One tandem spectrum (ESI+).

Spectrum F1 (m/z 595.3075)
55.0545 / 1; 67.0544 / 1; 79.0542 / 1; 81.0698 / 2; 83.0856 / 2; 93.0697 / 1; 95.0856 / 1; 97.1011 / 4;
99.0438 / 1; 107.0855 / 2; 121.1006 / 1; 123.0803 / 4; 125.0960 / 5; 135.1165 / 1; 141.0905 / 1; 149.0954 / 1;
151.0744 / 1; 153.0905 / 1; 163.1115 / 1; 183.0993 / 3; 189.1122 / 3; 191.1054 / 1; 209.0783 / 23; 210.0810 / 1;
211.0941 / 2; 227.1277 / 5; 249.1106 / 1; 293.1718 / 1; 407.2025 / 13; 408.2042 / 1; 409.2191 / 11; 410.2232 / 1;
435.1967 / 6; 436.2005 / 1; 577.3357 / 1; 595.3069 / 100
Best ion formula, uncertain: C29H48NaO11+. This ion alone may not settle the call. RT 333 s.

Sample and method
Source given for the study: built environment
Acquired on: Q Exactive
Setting: research building
Material: plastic surface swab
Method: C18 positive ESI Q Exactive Plus
Surface location: 1st floor directory by grand staircase
Extract: 50% ethanol
Project: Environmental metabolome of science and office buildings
Tags: built environment
MassIVE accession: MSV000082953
